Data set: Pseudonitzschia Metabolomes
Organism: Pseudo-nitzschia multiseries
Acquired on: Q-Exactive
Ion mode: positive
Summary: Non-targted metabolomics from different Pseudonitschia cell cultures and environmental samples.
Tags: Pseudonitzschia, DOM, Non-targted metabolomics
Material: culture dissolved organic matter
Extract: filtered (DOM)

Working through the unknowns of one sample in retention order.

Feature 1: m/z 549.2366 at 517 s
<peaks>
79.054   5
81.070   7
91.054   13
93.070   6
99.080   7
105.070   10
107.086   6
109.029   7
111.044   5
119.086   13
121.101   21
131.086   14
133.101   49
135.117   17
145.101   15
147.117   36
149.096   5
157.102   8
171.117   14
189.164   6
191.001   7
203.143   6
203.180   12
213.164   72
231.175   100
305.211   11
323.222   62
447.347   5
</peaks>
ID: Tentatively the lipid SQMG 16:4 (C25H40O11S, [M+H]+). Confidence 0.68.
Assigned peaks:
m/z 79.054 C6H7+
m/z 81.070 C6H9+
m/z 91.054 C7H7+
m/z 93.070 C7H9+
m/z 99.080 C6H11O+
m/z 105.070 C8H9+
m/z 107.086 C8H11+
m/z 109.029 C6H5O2+
m/z 111.044 C6H7O2+
m/z 119.086 C9H11+
m/z 121.101 C9H13+
m/z 131.086 C10H11+
m/z 133.101 C10H13+
m/z 135.117 C10H15+
m/z 145.101 C11H13+
m/z 147.117 C11H15+
m/z 149.096 C10H13O+
m/z 157.102 C12H13+
m/z 171.117 C13H15+
m/z 189.164 C14H21+
m/z 191.001 C6H7O5S+
m/z 203.143 C14H19O+
m/z 203.180 C15H23+
m/z 213.164 C16H21+
m/z 231.175 C16H23O+
m/z 305.211 C19H29O3+
m/z 323.222 C19H31O4+

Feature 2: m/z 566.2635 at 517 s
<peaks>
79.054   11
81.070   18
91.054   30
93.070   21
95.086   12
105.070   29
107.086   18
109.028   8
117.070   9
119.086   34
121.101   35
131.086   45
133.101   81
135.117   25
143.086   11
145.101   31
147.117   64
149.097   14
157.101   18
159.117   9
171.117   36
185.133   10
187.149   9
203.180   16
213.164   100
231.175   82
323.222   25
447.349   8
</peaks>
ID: Tentatively the lipid SQMG 16:4 (C25H40O11S, [M+NH4]+). Confidence 0.56.
Assigned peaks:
m/z 79.054 C6H7+
m/z 81.070 C6H9+
m/z 91.054 C7H7+
m/z 93.070 C7H9+
m/z 95.086 C7H11+
m/z 105.070 C8H9+
m/z 107.086 C8H11+
m/z 109.028 C6H5O2+
m/z 117.070 C9H9+
m/z 119.086 C9H11+
m/z 121.101 C9H13+
m/z 131.086 C10H11+
m/z 133.101 C10H13+
m/z 135.117 C10H15+
m/z 143.086 C11H11+
m/z 145.101 C11H13+
m/z 147.117 C11H15+
m/z 149.097 C10H13O+
m/z 157.101 C12H13+
m/z 159.117 C12H15+
m/z 171.117 C13H15+
m/z 185.133 C14H17+
m/z 187.149 C14H19+
m/z 203.180 C15H23+
m/z 213.164 C16H21+
m/z 231.175 C16H23O+
m/z 323.222 C19H31O4+

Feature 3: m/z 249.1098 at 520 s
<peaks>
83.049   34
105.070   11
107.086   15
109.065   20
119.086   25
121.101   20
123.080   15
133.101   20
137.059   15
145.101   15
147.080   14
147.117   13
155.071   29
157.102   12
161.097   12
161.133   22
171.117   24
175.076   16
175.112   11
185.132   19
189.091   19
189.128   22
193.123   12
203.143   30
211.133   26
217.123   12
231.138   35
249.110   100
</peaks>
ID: Ion C12H18NaO4+, likely [M+Na]+ of C12H18O4; structure open. Another ion of the same compound would help confirm this. Confidence 0.89.
Assigned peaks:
m/z 83.049 C5H7O+
m/z 105.070 C8H9+
m/z 107.086 C8H11+
m/z 109.065 C7H9O+
m/z 119.086 C9H11+
m/z 121.101 C9H13+
m/z 123.080 C8H11O+
m/z 133.101 C10H13+
m/z 137.059 C8H9O2+
m/z 145.101 C11H13+
m/z 147.080 C10H11O+
m/z 147.117 C11H15+
m/z 155.071 C8H11O3+
m/z 157.102 C12H13+
m/z 161.097 C11H13O+
m/z 175.076 C11H11O2+
m/z 175.112 C12H15O+
m/z 189.091 C12H13O2+
m/z 249.110 C12H18NaO4+ (precursor)

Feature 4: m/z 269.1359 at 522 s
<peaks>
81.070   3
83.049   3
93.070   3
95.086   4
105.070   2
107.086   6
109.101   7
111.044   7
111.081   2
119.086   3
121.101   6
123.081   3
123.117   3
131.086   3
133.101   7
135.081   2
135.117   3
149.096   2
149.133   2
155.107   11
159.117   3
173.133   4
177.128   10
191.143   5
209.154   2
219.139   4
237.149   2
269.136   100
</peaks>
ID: Low-mass fragments fit 159.117 C12H15+, 155.107 C9H15O2+, 133.101 C10H13+, 131.086 C10H11+, 123.117 C9H15+, 119.086 C9H11+, 111.081 C7H11O+, 109.101 C8H13+, 107.086 C8H11+, 105.070 C8H9+, 95.086 C7H11+, 93.070 C7H9+, 83.049 C5H7O+, 81.070 C6H9+.

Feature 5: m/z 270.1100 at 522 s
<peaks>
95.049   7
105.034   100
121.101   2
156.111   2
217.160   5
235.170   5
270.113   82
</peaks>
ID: Ion formula probably C16H16NO3+. Confidence 0.76.
Assigned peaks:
m/z 95.049 C6H7O+
m/z 105.034 C7H5O+
m/z 270.113 C16H16NO3+ (precursor)

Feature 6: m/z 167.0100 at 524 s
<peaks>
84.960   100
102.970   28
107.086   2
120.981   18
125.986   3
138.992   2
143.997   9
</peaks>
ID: Reads as calcium adduct ion (CaC3H8N2O2Na+). Confidence 0.86.

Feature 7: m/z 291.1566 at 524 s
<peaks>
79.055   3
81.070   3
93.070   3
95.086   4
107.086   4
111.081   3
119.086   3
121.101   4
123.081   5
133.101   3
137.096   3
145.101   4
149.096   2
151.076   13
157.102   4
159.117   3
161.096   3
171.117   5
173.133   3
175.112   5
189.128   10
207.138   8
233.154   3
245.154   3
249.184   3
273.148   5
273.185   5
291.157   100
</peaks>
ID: Ion C15H24NaO4+, likely [M+Na]+ of C15H24O4; structure open. Confidence 0.81.
Assigned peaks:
m/z 79.055 C6H7+
m/z 81.070 C6H9+
m/z 93.070 C7H9+
m/z 95.086 C7H11+
m/z 107.086 C8H11+
m/z 111.081 C7H11O+
m/z 119.086 C9H11+
m/z 121.101 C9H13+
m/z 123.081 C8H11O+
m/z 133.101 C10H13+
m/z 137.096 C9H13O+
m/z 145.101 C11H13+
m/z 149.096 C10H13O+
m/z 151.076 C9H11O2+
m/z 157.102 C12H13+
m/z 159.117 C12H15+
m/z 161.096 C11H13O+
m/z 171.117 C13H15+
m/z 173.133 C13H17+
m/z 175.112 C12H15O+
m/z 189.128 C13H17O+
m/z 207.138 C13H19O2+
m/z 233.154 C15H21O2+
m/z 291.157 C15H24NaO4+ (precursor)

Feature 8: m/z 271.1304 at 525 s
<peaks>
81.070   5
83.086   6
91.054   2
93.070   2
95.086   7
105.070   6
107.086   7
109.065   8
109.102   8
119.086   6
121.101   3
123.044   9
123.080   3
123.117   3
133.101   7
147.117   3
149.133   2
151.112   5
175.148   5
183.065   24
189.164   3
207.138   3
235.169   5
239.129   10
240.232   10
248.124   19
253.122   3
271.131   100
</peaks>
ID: Ion formula probably C15H20NaO3+. Another ion of the same compound would help confirm this. Confidence 0.85.
Assigned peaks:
m/z 81.070 C6H9+
m/z 83.086 C6H11+
m/z 91.054 C7H7+
m/z 93.070 C7H9+
m/z 95.086 C7H11+
m/z 105.070 C8H9+
m/z 107.086 C8H11+
m/z 109.065 C7H9O+
m/z 109.102 C8H13+
m/z 119.086 C9H11+
m/z 121.101 C9H13+
m/z 123.044 C7H7O2+
m/z 123.080 C8H11O+
m/z 123.117 C9H15+
m/z 133.101 C10H13+
m/z 147.117 C11H15+
m/z 149.133 C11H17+
m/z 151.112 C10H15O+
m/z 175.148 C13H19+
m/z 207.138 C13H19O2+
m/z 271.131 C15H20NaO3+ (precursor)

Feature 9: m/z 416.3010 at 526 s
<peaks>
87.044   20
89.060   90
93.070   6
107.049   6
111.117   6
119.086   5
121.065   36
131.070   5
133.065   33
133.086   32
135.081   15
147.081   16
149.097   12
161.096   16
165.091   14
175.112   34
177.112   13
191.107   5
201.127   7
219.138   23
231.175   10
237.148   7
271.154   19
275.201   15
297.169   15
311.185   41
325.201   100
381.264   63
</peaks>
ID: Ion C22H42NO6+, likely [M+NH4]+ of C22H38O6; structure open. Confidence 0.98.
Assigned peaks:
m/z 87.044 C4H7O2+
m/z 93.070 C7H9+
m/z 107.049 C7H7O+
m/z 111.117 C8H15+
m/z 119.086 C9H11+
m/z 121.065 C8H9O+
m/z 131.070 C6H11O3+
m/z 133.065 C9H9O+
m/z 135.081 C9H11O+
m/z 147.081 C10H11O+
m/z 149.097 C10H13O+
m/z 161.096 C11H13O+
m/z 165.091 C10H13O2+
m/z 175.112 C12H15O+
m/z 191.107 C12H15O2+
m/z 201.127 C14H17O+
m/z 219.138 C14H19O2+
m/z 271.154 C14H23O5+
m/z 381.264 C22H37O5+

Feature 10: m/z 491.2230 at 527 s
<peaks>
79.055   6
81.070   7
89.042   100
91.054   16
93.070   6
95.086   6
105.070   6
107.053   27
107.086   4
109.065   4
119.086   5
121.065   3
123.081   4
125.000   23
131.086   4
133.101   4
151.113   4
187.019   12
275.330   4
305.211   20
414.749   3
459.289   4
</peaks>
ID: Low-mass fragments fit 119.086 C9H11+, 105.070 C8H9+, 95.086 C7H11+, 93.070 C7H9+, 91.054 C7H7+, 81.070 C6H9+, 79.055 C6H7+.

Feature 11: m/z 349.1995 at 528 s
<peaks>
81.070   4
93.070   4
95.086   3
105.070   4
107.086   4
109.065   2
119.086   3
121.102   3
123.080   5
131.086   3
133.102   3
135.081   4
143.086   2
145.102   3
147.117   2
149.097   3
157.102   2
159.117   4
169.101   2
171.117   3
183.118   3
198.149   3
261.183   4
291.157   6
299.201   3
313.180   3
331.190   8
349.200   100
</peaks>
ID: Ion formula probably C18H30NaO5+. This scan alone may not settle the call. Confidence 0.74.
Assigned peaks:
m/z 81.070 C6H9+
m/z 93.070 C7H9+
m/z 95.086 C7H11+
m/z 105.070 C8H9+
m/z 107.086 C8H11+
m/z 109.065 C7H9O+
m/z 119.086 C9H11+
m/z 121.102 C9H13+
m/z 123.080 C8H11O+
m/z 131.086 C10H11+
m/z 133.102 C10H13+
m/z 135.081 C9H11O+
m/z 143.086 C11H11+
m/z 145.102 C11H13+
m/z 147.117 C11H15+
m/z 149.097 C10H13O+
m/z 157.102 C12H13+
m/z 159.117 C12H15+
m/z 169.101 C13H13+
m/z 171.117 C13H15+
m/z 183.118 C14H15+
m/z 261.183 C15H26NaO2+
m/z 291.157 C15H24NaO4+
m/z 331.190 C18H28NaO4+
m/z 349.200 C18H30NaO5+ (precursor)

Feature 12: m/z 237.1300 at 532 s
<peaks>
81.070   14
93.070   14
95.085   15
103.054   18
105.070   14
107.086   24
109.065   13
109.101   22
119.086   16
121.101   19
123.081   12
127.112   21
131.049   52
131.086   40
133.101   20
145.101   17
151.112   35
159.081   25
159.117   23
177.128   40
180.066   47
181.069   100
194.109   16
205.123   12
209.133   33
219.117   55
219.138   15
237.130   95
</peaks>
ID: Low-mass fragments fit 159.117 C12H15+, 151.112 C10H15O+, 145.101 C11H13+, 133.101 C10H13+, 131.086 C10H11+, 127.112 C8H15O+, 123.081 C8H11O+, 121.101 C9H13+, 119.086 C9H11+, 109.101 C8H13+, 109.065 C7H9O+, 107.086 C8H11+, 105.070 C8H9+, 103.054 C8H7+, 95.085 C7H11+, 93.070 C7H9+, 81.070 C6H9+.

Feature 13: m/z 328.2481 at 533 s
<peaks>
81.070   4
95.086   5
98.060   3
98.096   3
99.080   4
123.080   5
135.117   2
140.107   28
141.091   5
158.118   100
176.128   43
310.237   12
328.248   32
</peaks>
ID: Likely CC(C)CC1NC(=O)CCCCCCCC(C)OC(=O)CC1O or a close isomer (C18H33NO4, [M+H]+). Confidence 0.77.
Possible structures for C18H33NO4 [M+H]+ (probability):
0.32 CC(C)CC1NC(=O)CCCCCCCC(C)OC(=O)CC1O
0.68 something else
Assigned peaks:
m/z 95.086 C7H11+
m/z 99.080 C6H11O+
m/z 123.080 C8H11O+
m/z 140.107 C8H14NO+
m/z 141.091 C8H13O2+
m/z 158.118 C8H16NO2+
m/z 176.128 C8H18NO3+
m/z 310.237 C18H32NO3+
m/z 328.248 C18H34NO4+ (precursor)

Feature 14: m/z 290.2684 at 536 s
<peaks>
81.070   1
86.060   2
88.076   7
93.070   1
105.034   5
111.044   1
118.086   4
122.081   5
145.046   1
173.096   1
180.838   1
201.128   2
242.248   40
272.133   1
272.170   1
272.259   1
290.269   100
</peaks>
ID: Ion C16H36NO3+, likely [M+H]+ of C16H35NO3; structure open. Likely class: Organonitrogen compounds. Confidence 0.78.
Possible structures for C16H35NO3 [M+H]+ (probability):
0.46 N,N-bis(2-hydroxyethyl)dodecan-1-amine oxide, CCCCCCCCCCCC[N+]([O-])(CCO)CCO
0.54 something else
Assigned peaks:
m/z 88.076 C4H10NO+
m/z 118.086 C5H12NO2+
m/z 122.081 C4H12NO3+
m/z 242.248 C15H32NO+
m/z 290.269 C16H36NO3+ (precursor)

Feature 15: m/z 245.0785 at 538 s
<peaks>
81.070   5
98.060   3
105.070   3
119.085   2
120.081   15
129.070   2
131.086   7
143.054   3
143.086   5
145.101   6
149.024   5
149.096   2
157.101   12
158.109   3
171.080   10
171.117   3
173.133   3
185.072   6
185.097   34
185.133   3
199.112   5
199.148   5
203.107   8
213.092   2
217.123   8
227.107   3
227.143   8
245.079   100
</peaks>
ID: Low-mass fragments fit 145.101 C11H13+, 143.086 C11H11+, 131.086 C10H11+, 129.070 C10H9+, 119.085 C9H11+, 105.070 C8H9+, 98.060 C5H8NO+, 81.070 C6H9+.

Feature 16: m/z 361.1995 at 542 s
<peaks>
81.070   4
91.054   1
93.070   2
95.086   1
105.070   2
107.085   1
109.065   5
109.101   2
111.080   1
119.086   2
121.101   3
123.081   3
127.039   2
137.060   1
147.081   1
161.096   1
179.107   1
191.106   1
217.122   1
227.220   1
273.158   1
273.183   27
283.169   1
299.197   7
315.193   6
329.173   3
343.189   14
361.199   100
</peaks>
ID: Ion formula probably C19H30NaO5+. This scan alone may not settle the call. Confidence 0.64.
Possible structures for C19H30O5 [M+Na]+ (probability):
0.14 idebenone, COC1=C(OC)C(=O)C(CCCCCCCCCCO)=C(C)C1=O
0.03 Dodecyl gallate, CCCCCCCCCCCCOC(=O)c1cc(O)c(O)c(O)c1
0.83 something else
Assigned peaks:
m/z 81.070 C6H9+
m/z 91.054 C7H7+
m/z 93.070 C7H9+
m/z 95.086 C7H11+
m/z 105.070 C8H9+
m/z 107.085 C8H11+
m/z 109.065 C7H9O+
m/z 109.101 C8H13+
m/z 119.086 C9H11+
m/z 121.101 C9H13+
m/z 123.081 C8H11O+
m/z 127.039 C6H7O3+
m/z 137.060 C8H9O2+
m/z 147.081 C10H11O+
m/z 161.096 C11H13O+
m/z 179.107 C11H15O2+
m/z 217.122 C14H17O2+
m/z 273.183 C16H26NaO2+
m/z 283.169 C19H23O2+
m/z 315.193 C18H28NaO3+
m/z 329.173 C18H26NaO4+
m/z 343.189 C19H28NaO4+
m/z 361.199 C19H30NaO5+ (precursor)

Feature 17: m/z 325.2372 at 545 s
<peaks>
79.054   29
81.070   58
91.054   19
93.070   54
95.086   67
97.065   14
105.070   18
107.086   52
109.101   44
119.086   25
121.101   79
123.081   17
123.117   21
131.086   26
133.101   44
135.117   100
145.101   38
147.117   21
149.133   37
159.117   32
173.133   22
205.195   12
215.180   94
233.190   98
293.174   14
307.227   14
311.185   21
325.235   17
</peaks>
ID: Probably MG 16:3, C19H32O4, as [M+H]+. Confidence 0.87.
Assigned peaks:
m/z 79.054 C6H7+
m/z 81.070 C6H9+
m/z 91.054 C7H7+
m/z 93.070 C7H9+
m/z 95.086 C7H11+
m/z 97.065 C6H9O+
m/z 105.070 C8H9+
m/z 107.086 C8H11+
m/z 109.101 C8H13+
m/z 119.086 C9H11+
m/z 121.101 C9H13+
m/z 123.081 C8H11O+
m/z 123.117 C9H15+
m/z 131.086 C10H11+
m/z 133.101 C10H13+
m/z 135.117 C10H15+
m/z 145.101 C11H13+
m/z 147.117 C11H15+
m/z 149.133 C11H17+
m/z 159.117 C12H15+
m/z 173.133 C13H17+
m/z 205.195 C15H25+
m/z 215.180 C16H23+
m/z 233.190 C16H25O+
m/z 307.227 C19H31O3+
m/z 325.235 C19H33O4+ (precursor)

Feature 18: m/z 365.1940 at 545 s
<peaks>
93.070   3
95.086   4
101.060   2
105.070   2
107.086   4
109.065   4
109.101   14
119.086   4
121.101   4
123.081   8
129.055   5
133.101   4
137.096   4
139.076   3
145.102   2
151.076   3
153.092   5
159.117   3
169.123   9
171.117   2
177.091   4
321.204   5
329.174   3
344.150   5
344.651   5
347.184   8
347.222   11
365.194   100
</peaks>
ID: Ion formula probably C18H30NaO6+. Confidence 0.84.
Assigned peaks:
m/z 93.070 C7H9+
m/z 95.086 C7H11+
m/z 101.060 C5H9O2+
m/z 105.070 C8H9+
m/z 107.086 C8H11+
m/z 109.065 C7H9O+
m/z 109.101 C8H13+
m/z 119.086 C9H11+
m/z 121.101 C9H13+
m/z 123.081 C8H11O+
m/z 129.055 C6H9O3+
m/z 133.101 C10H13+
m/z 137.096 C9H13O+
m/z 139.076 C8H11O2+
m/z 145.102 C11H13+
m/z 151.076 C9H11O2+
m/z 153.092 C9H13O2+
m/z 159.117 C12H15+
m/z 169.123 C10H17O2+
m/z 171.117 C13H15+
m/z 177.091 C11H13O2+
m/z 321.204 C17H30NaO4+
m/z 347.184 C18H28NaO5+
m/z 365.194 C18H30NaO6+ (precursor)

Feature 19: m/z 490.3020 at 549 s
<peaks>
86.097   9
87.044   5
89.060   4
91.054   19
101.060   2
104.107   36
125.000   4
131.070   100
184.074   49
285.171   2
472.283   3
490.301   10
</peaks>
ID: Low-mass fragments fit 131.070 C6H11O3+, 104.107 C5H14NO+, 91.054 C7H7+, 86.097 C5H12N+.
